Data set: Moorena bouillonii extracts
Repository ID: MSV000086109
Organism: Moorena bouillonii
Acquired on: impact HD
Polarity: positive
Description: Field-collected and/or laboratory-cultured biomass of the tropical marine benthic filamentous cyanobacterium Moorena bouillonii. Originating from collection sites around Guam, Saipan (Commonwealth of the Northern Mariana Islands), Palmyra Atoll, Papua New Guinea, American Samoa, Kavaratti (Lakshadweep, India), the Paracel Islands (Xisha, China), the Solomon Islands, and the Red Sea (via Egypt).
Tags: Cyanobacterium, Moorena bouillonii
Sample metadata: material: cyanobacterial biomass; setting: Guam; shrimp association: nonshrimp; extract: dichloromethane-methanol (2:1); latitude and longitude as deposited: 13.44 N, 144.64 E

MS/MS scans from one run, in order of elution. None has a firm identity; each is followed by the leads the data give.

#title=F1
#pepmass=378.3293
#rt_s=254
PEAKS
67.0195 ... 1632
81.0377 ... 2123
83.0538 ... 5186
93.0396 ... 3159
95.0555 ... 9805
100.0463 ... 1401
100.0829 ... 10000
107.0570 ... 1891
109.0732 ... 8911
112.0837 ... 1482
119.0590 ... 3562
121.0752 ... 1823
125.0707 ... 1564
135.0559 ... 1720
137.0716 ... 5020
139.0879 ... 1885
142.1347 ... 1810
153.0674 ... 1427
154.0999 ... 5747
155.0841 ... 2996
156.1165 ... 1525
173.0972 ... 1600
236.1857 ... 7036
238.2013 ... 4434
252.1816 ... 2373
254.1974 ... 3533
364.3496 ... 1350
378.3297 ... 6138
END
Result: Low-mass fragments fit 125.0707 C6H9N2O+. No formula scored well. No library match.

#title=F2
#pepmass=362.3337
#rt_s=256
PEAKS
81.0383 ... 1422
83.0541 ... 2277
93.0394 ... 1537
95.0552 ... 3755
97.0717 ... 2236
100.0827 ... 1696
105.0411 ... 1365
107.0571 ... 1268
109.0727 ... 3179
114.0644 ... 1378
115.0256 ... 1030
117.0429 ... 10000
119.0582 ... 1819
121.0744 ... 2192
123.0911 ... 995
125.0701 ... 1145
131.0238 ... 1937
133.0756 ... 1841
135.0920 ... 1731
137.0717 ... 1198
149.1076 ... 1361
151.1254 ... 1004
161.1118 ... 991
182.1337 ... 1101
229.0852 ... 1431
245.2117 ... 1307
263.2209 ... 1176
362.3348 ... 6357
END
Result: Low-mass fragments fit 149.1076 C9H13N2+, 135.0920 C8H11N2+, 133.0756 C8H9N2+. No formula scored well. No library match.

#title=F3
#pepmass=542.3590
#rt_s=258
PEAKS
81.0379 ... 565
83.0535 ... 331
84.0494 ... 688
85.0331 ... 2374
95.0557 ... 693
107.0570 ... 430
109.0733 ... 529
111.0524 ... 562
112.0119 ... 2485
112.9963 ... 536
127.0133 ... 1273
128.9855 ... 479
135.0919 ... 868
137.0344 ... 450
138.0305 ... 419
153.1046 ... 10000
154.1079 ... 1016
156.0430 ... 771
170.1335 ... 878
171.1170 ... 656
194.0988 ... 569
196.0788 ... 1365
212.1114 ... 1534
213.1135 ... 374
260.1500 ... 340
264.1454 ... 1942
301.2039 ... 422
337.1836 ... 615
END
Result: Low-mass fragments fit 171.1170 C13H15+, 135.0919 C8H11N2+. No formula scored well. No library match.

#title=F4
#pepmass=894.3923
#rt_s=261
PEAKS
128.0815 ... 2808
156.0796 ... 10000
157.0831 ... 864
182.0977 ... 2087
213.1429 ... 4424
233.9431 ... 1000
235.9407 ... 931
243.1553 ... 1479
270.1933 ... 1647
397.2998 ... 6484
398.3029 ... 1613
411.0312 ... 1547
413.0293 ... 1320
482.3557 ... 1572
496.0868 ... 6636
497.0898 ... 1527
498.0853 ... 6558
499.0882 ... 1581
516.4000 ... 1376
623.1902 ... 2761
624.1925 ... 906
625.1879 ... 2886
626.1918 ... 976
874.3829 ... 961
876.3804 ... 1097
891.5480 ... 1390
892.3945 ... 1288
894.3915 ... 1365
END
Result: Precursor loses H2O to 876.3804. Low-mass fragments fit 128.0815 C5H10N3O+. No formula scored well. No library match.

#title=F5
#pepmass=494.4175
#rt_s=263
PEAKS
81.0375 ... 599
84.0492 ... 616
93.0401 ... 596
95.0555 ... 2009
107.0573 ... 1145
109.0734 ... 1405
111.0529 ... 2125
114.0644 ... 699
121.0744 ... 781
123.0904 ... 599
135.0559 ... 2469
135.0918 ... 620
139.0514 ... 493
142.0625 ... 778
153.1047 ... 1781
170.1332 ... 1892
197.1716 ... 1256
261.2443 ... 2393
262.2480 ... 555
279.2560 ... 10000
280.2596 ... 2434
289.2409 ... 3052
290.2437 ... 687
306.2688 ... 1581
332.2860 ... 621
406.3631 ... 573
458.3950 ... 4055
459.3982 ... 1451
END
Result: Precursor loses 2 H2O to 458.3950. Low-mass fragments fit 135.0918 C8H11N2+. No formula scored well. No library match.

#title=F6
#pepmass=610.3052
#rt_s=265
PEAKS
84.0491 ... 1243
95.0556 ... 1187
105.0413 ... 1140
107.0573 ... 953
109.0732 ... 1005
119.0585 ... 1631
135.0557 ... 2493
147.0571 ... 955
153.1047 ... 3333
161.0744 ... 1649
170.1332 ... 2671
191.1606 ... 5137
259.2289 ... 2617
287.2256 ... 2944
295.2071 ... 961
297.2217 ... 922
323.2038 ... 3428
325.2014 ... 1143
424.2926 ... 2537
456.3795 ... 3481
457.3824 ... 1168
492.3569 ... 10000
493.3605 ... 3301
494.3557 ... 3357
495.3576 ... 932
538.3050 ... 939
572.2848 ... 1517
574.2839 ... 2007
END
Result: Precursor loses 2 H2O to 574.2839. No formula scored well. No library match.

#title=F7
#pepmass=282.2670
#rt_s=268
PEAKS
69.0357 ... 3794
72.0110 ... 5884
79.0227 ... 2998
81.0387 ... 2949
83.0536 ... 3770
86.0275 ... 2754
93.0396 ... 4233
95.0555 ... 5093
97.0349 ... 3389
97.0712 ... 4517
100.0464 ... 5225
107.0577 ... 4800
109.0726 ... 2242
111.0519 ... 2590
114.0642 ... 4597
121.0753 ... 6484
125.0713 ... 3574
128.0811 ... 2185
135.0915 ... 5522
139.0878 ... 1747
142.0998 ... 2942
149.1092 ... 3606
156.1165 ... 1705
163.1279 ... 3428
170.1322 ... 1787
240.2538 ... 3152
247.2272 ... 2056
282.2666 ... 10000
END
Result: No formula scored well. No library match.

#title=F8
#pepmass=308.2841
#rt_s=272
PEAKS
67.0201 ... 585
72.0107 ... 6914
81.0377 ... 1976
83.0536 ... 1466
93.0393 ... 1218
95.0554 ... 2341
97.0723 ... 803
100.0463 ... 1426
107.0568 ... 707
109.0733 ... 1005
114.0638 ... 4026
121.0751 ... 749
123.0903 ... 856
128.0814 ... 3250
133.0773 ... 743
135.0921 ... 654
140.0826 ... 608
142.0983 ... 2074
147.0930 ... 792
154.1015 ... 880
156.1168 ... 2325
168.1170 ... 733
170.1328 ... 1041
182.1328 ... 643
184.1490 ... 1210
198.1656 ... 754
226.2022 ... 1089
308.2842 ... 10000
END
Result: No formula scored well. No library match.

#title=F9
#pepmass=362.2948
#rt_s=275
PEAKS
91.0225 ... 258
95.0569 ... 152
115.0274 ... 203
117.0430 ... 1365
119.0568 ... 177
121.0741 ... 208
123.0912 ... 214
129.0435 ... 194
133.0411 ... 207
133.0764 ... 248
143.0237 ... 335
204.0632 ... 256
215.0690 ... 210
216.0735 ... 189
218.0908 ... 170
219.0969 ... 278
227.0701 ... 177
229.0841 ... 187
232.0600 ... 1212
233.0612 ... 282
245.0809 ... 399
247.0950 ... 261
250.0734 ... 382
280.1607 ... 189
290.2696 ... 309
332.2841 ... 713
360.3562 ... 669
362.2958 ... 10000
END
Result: Precursor loses CH2O to 332.2841. Low-mass fragments fit 133.0764 C8H9N2+, 123.0912 C7H11N2+. No formula scored well. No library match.

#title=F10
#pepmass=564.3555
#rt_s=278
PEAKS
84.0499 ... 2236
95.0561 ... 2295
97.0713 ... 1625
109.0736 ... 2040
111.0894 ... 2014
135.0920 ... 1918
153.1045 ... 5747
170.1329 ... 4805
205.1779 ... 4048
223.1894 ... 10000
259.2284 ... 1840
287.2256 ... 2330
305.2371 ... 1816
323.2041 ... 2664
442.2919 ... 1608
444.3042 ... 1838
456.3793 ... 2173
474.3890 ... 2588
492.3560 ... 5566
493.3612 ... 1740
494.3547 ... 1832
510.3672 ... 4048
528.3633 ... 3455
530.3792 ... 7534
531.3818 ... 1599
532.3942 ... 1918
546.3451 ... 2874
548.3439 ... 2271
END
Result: Precursor loses H2O to 546.3451. Low-mass fragments fit 135.0920 C8H11N2+. No formula scored well. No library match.

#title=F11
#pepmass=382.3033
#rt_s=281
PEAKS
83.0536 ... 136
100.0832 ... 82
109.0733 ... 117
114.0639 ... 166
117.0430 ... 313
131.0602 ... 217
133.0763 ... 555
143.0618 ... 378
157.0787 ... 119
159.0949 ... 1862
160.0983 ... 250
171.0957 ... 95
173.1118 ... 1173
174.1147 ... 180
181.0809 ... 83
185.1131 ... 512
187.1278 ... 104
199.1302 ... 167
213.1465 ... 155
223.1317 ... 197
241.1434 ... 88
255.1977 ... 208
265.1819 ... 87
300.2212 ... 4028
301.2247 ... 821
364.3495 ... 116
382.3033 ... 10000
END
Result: Low-mass fragments fit 133.0763 C8H9N2+, 131.0602 C8H7N2+. No formula scored well. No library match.

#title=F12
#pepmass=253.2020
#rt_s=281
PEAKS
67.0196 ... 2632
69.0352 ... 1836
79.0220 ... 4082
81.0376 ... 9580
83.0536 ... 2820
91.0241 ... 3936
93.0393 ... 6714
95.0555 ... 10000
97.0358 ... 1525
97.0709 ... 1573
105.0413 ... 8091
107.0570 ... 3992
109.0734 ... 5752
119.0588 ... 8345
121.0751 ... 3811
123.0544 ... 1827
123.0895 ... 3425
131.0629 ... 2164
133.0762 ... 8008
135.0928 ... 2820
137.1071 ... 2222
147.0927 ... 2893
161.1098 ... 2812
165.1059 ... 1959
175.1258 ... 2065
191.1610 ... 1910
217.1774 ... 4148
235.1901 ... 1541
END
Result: Precursor loses H2O to 235.1901. Low-mass fragments fit 137.1071 C8H13N2+. No formula scored well. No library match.

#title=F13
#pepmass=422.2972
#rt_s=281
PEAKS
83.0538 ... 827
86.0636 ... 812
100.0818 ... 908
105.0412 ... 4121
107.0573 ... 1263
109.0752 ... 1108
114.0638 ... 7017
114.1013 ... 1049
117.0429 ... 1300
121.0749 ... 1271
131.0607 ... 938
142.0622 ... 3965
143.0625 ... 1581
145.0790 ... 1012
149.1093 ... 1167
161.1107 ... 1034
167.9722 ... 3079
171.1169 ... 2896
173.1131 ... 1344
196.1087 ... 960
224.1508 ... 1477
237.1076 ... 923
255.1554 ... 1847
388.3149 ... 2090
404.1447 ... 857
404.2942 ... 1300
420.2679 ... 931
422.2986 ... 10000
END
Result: Low-mass fragments fit 171.1169 C13H15+, 131.0607 C8H7N2+. No formula scored well. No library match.

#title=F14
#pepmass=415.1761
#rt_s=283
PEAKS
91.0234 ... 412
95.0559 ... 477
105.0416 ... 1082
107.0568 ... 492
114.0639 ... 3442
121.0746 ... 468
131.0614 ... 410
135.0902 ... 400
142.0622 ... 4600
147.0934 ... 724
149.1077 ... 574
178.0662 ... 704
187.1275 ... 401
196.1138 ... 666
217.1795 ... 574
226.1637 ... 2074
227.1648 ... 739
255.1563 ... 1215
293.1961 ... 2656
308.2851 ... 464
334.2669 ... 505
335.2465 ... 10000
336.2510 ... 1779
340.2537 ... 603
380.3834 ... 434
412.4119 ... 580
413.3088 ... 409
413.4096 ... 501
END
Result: Likely metal adduct ion.

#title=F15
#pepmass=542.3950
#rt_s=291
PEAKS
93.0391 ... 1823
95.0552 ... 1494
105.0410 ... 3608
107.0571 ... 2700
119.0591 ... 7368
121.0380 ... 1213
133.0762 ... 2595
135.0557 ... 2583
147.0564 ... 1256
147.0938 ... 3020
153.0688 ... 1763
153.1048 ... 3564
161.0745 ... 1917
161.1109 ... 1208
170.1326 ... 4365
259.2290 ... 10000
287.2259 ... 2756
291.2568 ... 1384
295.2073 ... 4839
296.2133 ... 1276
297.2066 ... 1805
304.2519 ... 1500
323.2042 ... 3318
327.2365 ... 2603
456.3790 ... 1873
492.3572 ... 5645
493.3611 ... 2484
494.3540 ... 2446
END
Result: Low-mass fragments fit 133.0762 C8H9N2+. No formula scored well. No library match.

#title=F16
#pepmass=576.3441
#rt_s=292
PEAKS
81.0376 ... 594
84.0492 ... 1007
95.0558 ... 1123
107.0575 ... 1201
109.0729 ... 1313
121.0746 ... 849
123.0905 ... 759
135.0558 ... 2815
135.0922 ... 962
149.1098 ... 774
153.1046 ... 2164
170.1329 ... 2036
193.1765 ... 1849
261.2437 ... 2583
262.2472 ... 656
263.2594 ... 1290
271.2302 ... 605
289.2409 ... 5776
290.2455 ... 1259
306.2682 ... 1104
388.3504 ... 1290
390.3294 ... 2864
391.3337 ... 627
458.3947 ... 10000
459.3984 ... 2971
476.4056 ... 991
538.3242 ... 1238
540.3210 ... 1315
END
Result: Precursor loses 2 H2O to 540.3210. Low-mass fragments fit 135.0922 C8H11N2+. No formula scored well. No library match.

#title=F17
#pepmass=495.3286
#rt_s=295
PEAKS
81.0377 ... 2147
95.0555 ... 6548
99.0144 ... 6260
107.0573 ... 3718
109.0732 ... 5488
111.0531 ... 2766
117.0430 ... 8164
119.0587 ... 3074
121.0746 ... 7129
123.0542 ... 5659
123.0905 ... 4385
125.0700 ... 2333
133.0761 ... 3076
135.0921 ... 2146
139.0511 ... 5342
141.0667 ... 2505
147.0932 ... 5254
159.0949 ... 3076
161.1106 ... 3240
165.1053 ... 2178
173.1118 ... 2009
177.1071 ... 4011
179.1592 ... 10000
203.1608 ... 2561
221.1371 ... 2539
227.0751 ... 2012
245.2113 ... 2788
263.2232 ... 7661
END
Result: Low-mass fragments fit 135.0921 C8H11N2+, 133.0761 C8H9N2+. No formula scored well. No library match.

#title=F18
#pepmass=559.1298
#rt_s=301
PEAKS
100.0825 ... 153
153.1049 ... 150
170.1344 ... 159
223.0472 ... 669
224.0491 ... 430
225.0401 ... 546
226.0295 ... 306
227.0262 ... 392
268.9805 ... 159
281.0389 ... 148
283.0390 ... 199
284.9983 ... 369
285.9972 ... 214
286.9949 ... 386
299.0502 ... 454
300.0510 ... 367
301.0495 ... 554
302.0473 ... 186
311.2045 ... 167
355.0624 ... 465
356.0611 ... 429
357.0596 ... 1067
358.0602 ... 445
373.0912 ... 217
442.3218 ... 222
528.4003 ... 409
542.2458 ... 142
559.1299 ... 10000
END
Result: Best ion formula, uncertain: C26H25ClN6NaO3S+. A better scan would help confirm this.
Candidates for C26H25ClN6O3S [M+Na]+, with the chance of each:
- N#CCCN(C1CCCC1)S(=O)(=O)c1ccc(Nc2ncc3c(n2)-c2ccc(Cl)cc2NC(=O)C3)cc1 (8%)
- [C-]#[N+]CCN(C1CCCC1)S(=O)(=O)c1ccc(Nc2ncc3c(n2)-c2ccc(Cl)cc2NC(=O)C3)cc1 (3%)
- something else (89%)

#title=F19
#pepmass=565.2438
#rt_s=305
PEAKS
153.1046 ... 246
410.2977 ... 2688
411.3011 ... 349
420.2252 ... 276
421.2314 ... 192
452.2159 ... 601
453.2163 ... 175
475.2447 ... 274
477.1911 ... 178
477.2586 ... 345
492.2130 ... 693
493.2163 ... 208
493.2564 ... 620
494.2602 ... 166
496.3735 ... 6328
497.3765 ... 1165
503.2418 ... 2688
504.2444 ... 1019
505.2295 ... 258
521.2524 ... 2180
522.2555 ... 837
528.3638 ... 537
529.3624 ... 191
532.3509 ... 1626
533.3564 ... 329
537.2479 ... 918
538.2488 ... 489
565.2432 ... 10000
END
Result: Precursor loses CO to 537.2479, CO2 to 521.2524. No formula scored well. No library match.
